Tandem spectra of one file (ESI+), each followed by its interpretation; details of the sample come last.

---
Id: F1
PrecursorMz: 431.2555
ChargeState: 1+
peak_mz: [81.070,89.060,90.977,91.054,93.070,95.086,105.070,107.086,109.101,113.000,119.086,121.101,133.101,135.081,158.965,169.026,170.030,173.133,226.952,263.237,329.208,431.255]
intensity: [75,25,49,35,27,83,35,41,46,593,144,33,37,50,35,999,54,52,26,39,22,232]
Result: Low-mass fragments fit 173.133 C13H17+, 119.086 C9H11+, 95.086 C7H11+, 81.070 C6H9+. Candidate ion formulas, none certain: C22H40O6P+ (score 0.45, explains 86%). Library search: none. Retention time: 5.4 min.

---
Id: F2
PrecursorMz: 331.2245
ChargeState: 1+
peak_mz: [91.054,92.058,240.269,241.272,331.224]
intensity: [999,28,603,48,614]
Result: Tentatively the lipid FA 18:3;O methyl ester (C19H32O3, [M+Na]+). Another ion of the same compound would help confirm this. Retention time: 5.4 min.
Annotated peaks: 331.224 C19H32NaO3+ precursor; 91.054 C7H7+

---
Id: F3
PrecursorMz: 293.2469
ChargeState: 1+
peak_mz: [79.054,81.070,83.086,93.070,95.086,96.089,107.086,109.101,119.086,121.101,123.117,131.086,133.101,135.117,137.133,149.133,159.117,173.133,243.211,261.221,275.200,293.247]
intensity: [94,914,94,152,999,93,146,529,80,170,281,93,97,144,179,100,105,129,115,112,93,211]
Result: Tentatively the lipid FA 18:3 methyl ester (C19H32O2, [M+H]+). Retention time: 5.5 min.
Annotated peaks: 293.247 C19H33O2+ precursor; 261.221 C18H29O+ loss of CH4O; 243.211 C18H27+ loss of CH6O2; 159.117 C12H15+; 149.133 C11H17+; 137.133 C10H17+; 135.117 C10H15+; 133.101 C10H13+; 131.086 C10H11+; 123.117 C9H15+; 119.086 C9H11+; 109.101 C8H13+; 107.086 C8H11+; 95.086 C7H11+; 93.070 C7H9+; 83.086 C6H11+; 81.070 C6H9+; 79.054 C6H7+

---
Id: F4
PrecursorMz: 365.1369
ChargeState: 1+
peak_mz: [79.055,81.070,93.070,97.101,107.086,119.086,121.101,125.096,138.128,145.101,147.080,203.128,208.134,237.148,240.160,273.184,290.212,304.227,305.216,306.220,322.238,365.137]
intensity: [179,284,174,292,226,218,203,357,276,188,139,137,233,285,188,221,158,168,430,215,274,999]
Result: Composition C20H22NaO5+; not identified further. Another ion of the same compound would help confirm this. Retention time: 5.3 min.

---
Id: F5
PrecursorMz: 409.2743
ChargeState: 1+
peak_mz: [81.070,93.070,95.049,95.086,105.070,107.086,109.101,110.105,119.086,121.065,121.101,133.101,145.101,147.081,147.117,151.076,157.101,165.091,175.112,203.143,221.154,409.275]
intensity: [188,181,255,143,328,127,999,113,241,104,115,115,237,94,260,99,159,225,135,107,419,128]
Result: Likely formula C27H36O3 ([M+H]+, ion C27H37O3+). Retention time: 5.4 min.
Annotated peaks: 409.275 C27H37O3+ precursor; 221.154 C14H21O2+; 203.143 C14H19O+; 175.112 C12H15O+; 165.091 C10H13O2+; 157.101 C12H13+; 151.076 C9H11O2+; 147.117 C11H15+; 147.081 C10H11O+; 145.101 C11H13+; 133.101 C10H13+; 121.065 C8H9O+; 119.086 C9H11+; 109.101 C8H13+; 107.086 C8H11+; 105.070 C8H9+; 95.086 C7H11+; 95.049 C6H7O+; 93.070 C7H9+; 81.070 C6H9+
Candidates for C27H36O3 [M+H]+, with the chance of each: Apo-10'-violaxanthal, CC(C=CC=O)=CC=CC=C(C)C=CC=C(C)C=CC12OC1(C)CC(O)CC2(C)C (0.23); CC(C=CC=O)=CC=CC=C(C)C=CC=C(C)C1C=C2C(C)(C)CC(O)CC2(C)O1 (in silico) (0.05); CC(=O)CCCC(C)(C)C(=O)C=CC(C)=CC=CC(C)=CC=CC=C(C)C=CC=O (0.03); something else (0.69)

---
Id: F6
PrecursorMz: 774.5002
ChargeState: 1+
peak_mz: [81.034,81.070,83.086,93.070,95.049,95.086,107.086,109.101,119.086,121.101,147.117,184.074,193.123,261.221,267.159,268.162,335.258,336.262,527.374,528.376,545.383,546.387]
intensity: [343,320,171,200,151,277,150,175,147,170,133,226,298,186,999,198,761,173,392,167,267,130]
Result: Likely formula C40H68O13 ([M+NH4]+, ion C40H72NO13+). Another ion of the same compound would help confirm this. Retention time: 5.4 min.
Annotated peaks: 335.258 C21H35O3+; 267.159 C15H23O4+; 261.221 C18H29O+; 193.123 C12H17O2+; 184.074 C9H12O4+•; 147.117 C11H15+; 119.086 C9H11+; 109.101 C8H13+; 107.086 C8H11+; 95.086 C7H11+; 95.049 C6H7O+; 93.070 C7H9+; 83.086 C6H11+; 81.070 C6H9+; 81.034 C5H5O+

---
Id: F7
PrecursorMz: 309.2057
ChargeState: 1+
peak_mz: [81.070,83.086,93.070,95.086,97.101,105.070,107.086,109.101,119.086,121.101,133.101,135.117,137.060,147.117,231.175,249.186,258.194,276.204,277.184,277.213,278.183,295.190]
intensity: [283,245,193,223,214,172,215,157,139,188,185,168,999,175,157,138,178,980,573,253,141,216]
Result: Likely formula C18H28O4 ([M+H]+, ion C18H29O4+). A better scan would help confirm this. Retention time: 5.4 min.
Annotated peaks: 295.190 C17H27O4+ loss of CH2; 249.186 C16H25O2+ loss of C2H4O2; 231.175 C16H23O+ loss of C2H6O3; 147.117 C11H15+; 137.060 C8H9O2+; 135.117 C10H15+; 133.101 C10H13+; 119.086 C9H11+; 109.101 C8H13+; 107.086 C8H11+; 105.070 C8H9+; 97.101 C7H13+; 95.086 C7H11+; 93.070 C7H9+; 83.086 C6H11+; 81.070 C6H9+

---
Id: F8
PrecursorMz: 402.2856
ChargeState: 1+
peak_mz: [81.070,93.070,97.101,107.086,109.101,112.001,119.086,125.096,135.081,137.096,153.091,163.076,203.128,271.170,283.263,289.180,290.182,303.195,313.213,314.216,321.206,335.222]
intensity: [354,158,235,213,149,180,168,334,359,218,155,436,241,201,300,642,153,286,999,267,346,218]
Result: Likely formula C21H36O6 ([M+NH4]+, ion C21H40NO6+). Retention time: 5.3 min.
Annotated peaks: 335.222 C20H31O4+ loss of CH9NO2; 321.206 C19H29O4+ loss of C2H11NO2; 303.195 C19H27O3+ loss of C2H13NO3; 289.180 C18H25O3+; 283.263 C18H35O2+; 271.170 C18H23O2+; 203.128 C10H19O4+; 163.076 C10H11O2+; 153.091 C9H13O2+; 137.096 C9H13O+; 135.081 C9H11O+; 125.096 C8H13O+; 119.086 C9H11+; 109.101 C8H13+; 107.086 C8H11+; 97.101 C7H13+; 93.070 C7H9+; 81.070 C6H9+

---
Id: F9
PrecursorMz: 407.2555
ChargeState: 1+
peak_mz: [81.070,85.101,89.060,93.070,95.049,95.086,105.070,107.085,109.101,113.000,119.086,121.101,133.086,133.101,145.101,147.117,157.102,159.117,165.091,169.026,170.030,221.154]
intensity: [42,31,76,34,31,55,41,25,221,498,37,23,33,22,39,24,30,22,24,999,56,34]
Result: Tentative composition C20H40O6P+. Another ion of the same compound would help confirm this. Retention time: 5.5 min.
Annotated peaks: 169.026 C4H10O5P+; 113.000 CH6O4P+; 109.101 C8H13+; 105.070 C8H9+; 95.086 C7H11+; 89.060 C4H9O2+; 81.070 C6H9+

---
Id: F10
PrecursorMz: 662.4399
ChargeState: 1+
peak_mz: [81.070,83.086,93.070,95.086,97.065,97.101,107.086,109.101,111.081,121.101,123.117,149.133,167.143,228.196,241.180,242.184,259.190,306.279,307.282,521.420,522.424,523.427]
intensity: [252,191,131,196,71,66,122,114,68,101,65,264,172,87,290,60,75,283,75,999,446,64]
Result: Tentative composition C34H65NO9P+. Retention time: 5.4 min.
Annotated peaks: 521.420 C32H57O5+; 306.279 C20H36NO+; 259.190 C14H27O4+; 241.180 C14H25O3+; 228.196 C13H26NO2+; 167.143 C11H19O+; 149.133 C11H17+; 123.117 C9H15+; 111.081 C7H11O+; 109.101 C8H13+; 107.086 C8H11+; 97.101 C7H13+; 97.065 C6H9O+; 95.086 C7H11+; 93.070 C7H9+; 83.086 C6H11+; 81.070 C6H9+

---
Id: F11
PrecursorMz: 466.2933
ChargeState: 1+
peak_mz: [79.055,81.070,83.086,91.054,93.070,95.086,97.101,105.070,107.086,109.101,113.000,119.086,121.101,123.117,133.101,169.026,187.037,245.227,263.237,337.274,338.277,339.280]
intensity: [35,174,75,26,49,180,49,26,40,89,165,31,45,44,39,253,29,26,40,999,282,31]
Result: Tentatively CCCCCC=CCC=CCCCCCCCC(=O)OCC(O)COP(=O)(O)OC or a related isomer (C22H41O7P, [M+NH4]+). Class: Glycerophospholipids. Retention time: 5.3 min.
Annotated peaks: 337.274 C21H37O3+; 263.237 C18H31O+; 169.026 C4H10O5P+; 123.117 C9H15+; 113.000 CH6O4P+; 109.101 C8H13+; 107.086 C8H11+; 97.101 C7H13+; 95.086 C7H11+; 93.070 C7H9+; 83.086 C6H11+; 81.070 C6H9+
Candidates for C22H41O7P [M+NH4]+, with the chance of each: CCCCCC=CCC=CCCCCCCCC(=O)OCC(O)COP(=O)(O)OC (0.52); CCCCCC=CCC=CCCCCCCCC(=O)OC(CO)COP(=O)(O)OC (in silico) (0.04); something else (0.44)

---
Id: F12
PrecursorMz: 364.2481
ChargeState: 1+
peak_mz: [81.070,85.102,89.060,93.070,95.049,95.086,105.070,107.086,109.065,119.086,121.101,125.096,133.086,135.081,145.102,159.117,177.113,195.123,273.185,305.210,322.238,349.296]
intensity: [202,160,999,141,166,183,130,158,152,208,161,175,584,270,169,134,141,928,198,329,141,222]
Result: Neutral losses: C2H2O to 322.238, C3H9NO2 to 273.185. Low-mass fragments fit 159.117 C12H15+, 145.102 C11H13+, 125.096 C8H13O+, 119.086 C9H11+, 109.065 C7H9O+, 107.086 C8H11+, 105.070 C8H9+, 95.086 C7H11+, 93.070 C7H9+, 89.060 C4H9O2+, 85.102 C6H13+, 81.070 C6H9+. Often a marker: 89.060 (polyethylene glycol unit); isomers are possible. Formula: undetermined. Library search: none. Retention time: 5.3 min.

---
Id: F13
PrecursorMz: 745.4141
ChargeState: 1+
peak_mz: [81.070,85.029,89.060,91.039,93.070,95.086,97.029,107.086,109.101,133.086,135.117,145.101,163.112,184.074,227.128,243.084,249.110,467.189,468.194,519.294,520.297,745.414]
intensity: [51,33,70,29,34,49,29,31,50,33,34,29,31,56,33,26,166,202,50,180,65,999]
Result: Tentative composition C39H62NaO12+. Retention time: 5.4 min.
Annotated peaks: 745.414 C39H62NaO12+ precursor; 249.110 C12H18NaO4+; 243.084 C9H16NaO6+; 227.128 C12H19O4+; 184.074 C9H12O4+•; 163.112 C11H15O+; 145.101 C11H13+; 135.117 C10H15+; 133.086 C6H13O3+; 109.101 C8H13+; 107.086 C8H11+; 97.029 C5H5O2+; 95.086 C7H11+; 93.070 C7H9+; 91.039 C3H7O3+; 89.060 C4H9O2+; 85.029 C4H5O2+; 81.070 C6H9+

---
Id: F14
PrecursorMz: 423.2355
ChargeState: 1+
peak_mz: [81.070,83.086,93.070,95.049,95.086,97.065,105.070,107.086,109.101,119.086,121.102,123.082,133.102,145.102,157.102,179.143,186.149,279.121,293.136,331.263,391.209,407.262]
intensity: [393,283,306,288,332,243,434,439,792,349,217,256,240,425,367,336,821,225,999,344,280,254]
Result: Likely formula C21H36O7 ([M+Na]+, ion C21H36NaO7+). Retention time: 5.3 min.
Annotated peaks: 391.209 C20H32NaO6+ loss of CH4O; 293.136 C14H22NaO5+; 279.121 C13H20NaO5+; 179.143 C12H19O+; 157.102 C12H13+; 145.102 C11H13+; 133.102 C10H13+; 119.086 C9H11+; 109.101 C8H13+; 107.086 C8H11+; 105.070 C8H9+; 97.065 C6H9O+; 95.086 C7H11+; 95.049 C6H7O+; 93.070 C7H9+; 83.086 C6H11+; 81.070 C6H9+

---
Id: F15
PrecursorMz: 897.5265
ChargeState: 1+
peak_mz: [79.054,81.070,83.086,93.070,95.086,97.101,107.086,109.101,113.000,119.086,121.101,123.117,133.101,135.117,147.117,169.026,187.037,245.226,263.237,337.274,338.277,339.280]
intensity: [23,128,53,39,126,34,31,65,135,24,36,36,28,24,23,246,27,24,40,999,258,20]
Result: Likely formula C22H41O7P ([2M+H]+, ion C44H83O14P2+). Another ion of the same compound would help confirm this. Retention time: 5.3 min.
Annotated peaks: 337.274 C21H37O3+; 263.237 C18H31O+; 169.026 C4H10O5P+; 113.000 CH6O4P+; 109.101 C8H13+; 95.086 C7H11+; 83.086 C6H11+; 81.070 C6H9+

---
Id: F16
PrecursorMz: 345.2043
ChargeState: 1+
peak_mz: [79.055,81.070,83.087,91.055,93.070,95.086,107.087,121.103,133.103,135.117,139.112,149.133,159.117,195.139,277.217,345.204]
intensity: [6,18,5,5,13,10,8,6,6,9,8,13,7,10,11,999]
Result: Likely formula C19H30O4 ([M+Na]+, ion C19H30NaO4+). Retention time: 5.3 min.
Annotated peaks: 345.204 C19H30NaO4+ precursor; 277.217 C18H29O2+ loss of CHNaO2; 195.139 C12H19O2+; 159.117 C12H15+; 149.133 C11H17+; 139.112 C9H15O+; 135.117 C10H15+; 95.086 C7H11+; 93.070 C7H9+; 91.055 C7H7+; 81.070 C6H9+; 79.055 C6H7+
Candidates for C19H30O4 [M+Na]+, with the chance of each: decylubiquinone, CCCCCCCCCCC1=C(C)C(=O)C(OC)=C(OC)C1=O (0.07); CC1OC(=O)C(=CCCCCCCCCCC=CC2CO2)C1O (in silico) (0.05); something else (0.88)

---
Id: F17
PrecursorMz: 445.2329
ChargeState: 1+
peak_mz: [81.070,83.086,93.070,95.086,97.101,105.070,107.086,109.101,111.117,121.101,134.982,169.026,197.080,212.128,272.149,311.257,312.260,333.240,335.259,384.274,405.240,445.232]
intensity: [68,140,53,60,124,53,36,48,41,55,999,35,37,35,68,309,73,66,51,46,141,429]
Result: Likely formula C20H39O7P ([M+Na]+, ion C20H39NaO7P+). Retention time: 5.3 min.
Annotated peaks: 445.232 C20H39NaO7P+ precursor; 333.240 C19H34NaO3+; 134.982 CH5NaO4P+; 111.117 C8H15+; 109.101 C8H13+; 105.070 C8H9+; 97.101 C7H13+; 95.086 C7H11+; 93.070 C7H9+; 83.086 C6H11+; 81.070 C6H9+
Candidates for C20H39O7P [M+Na]+, with the chance of each: CCCCCCC=CCCCCCCCC(=O)OCC(O)COP(=O)(O)OC (in silico) (0.12); something else (0.88)

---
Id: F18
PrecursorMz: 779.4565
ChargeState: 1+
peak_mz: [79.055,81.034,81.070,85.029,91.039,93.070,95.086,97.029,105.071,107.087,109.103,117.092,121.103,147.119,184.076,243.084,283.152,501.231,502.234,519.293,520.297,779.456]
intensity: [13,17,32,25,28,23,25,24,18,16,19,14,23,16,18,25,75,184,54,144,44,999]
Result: Likely formula C40H68O13 ([M+Na]+, ion C40H68NaO13+). Retention time: 5.4 min.
Annotated peaks: 779.456 C40H68NaO13+ precursor; 283.152 C13H24NaO5+; 243.084 C9H16NaO6+; 97.029 C5H5O2+; 95.086 C7H11+; 93.070 C7H9+; 91.039 C3H7O3+; 85.029 C4H5O2+; 81.070 C6H9+; 81.034 C5H5O+; 79.055 C6H7+

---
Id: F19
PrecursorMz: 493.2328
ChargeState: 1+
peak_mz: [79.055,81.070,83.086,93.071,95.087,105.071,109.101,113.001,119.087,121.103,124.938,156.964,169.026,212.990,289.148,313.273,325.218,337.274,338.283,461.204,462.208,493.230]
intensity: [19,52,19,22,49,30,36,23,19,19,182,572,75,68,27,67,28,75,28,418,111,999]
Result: Low-mass fragments fit 109.101 C8H13+, 81.070 C6H9+. Formula: undetermined. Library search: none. Retention time: 5.3 min.

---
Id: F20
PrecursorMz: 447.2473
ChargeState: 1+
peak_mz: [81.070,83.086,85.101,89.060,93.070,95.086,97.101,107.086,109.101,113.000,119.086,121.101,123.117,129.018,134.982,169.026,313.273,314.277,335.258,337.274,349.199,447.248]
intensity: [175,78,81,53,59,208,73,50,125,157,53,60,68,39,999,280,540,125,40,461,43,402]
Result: Tentatively CCCCCCCCCCCCCCCC(=O)OCC(O)COP(=O)(O)OC or a related isomer (C20H41O7P, [M+Na]+). Class: Glycerophospholipids. Retention time: 5.5 min.
Annotated peaks: 447.248 C20H41NaO7P+ precursor; 335.258 C19H36NaO3+; 313.273 C19H37O3+; 134.982 CH5NaO4P+; 123.117 C9H15+; 119.086 C9H11+; 109.101 C8H13+; 107.086 C8H11+; 97.101 C7H13+; 95.086 C7H11+; 93.070 C7H9+; 89.060 C4H9O2+; 85.101 C6H13+; 83.086 C6H11+; 81.070 C6H9+
Candidates for C20H41O7P [M+Na]+, with the chance of each: CCCCCCCCCCCCCCCC(=O)OCC(O)COP(=O)(O)OC (0.41); CCCCCCCCCCCCCCCC(=O)OC(CO)COP(=O)(O)OC (in silico) (0.03); something else (0.56)

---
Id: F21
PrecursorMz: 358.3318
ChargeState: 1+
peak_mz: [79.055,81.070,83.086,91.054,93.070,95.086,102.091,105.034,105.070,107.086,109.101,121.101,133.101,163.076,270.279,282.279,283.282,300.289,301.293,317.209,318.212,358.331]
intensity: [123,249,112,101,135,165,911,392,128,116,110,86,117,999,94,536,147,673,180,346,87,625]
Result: Likely formula C21H43NO3 ([M+H]+, ion C21H44NO3+). Retention time: 5.3 min.
Annotated peaks: 358.331 C21H44NO3+ precursor; 300.289 C18H38NO2+ loss of C3H6O; 282.279 C18H36NO+ loss of C3H8O2; 270.279 C17H36NO+ loss of C4H8O2; 133.101 C10H13+; 109.101 C8H13+; 107.086 C8H11+; 105.070 C8H9+; 102.091 C5H12NO+; 95.086 C7H11+; 93.070 C7H9+; 91.054 C7H7+; 83.086 C6H11+; 81.070 C6H9+; 79.055 C6H7+

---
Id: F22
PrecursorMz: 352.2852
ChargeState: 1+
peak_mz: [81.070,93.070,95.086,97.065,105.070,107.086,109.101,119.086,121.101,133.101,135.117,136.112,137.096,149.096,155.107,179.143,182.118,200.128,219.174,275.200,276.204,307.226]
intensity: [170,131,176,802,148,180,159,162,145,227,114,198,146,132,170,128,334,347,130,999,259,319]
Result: Tentative composition C21H38NO3+. Retention time: 5.5 min.
Annotated peaks: 307.226 C19H31O3+ loss of C2H7N; 275.200 C18H27O2+ loss of C3H11NO; 219.174 C15H23O+; 200.128 C10H18NO3+; 182.118 C10H16NO2+; 179.143 C12H19O+; 155.107 C9H15O2+; 149.096 C10H13O+; 137.096 C9H13O+; 136.112 C9H14N+; 135.117 C10H15+; 133.101 C10H13+; 119.086 C9H11+; 109.101 C8H13+; 107.086 C8H11+; 105.070 C8H9+; 97.065 C6H9O+; 95.086 C7H11+; 93.070 C7H9+; 81.070 C6H9+

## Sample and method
Organism or sample type: Zea mays with Bacillus subtilis
Acquired on: Q-Exactive
Preparation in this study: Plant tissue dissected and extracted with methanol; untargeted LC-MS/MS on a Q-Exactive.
Treatment: Bacillus subtilis inoculation
Material: corn plant tissue
Extract: methanol
Data set: Corn-Bacillus Interaction V
Tags: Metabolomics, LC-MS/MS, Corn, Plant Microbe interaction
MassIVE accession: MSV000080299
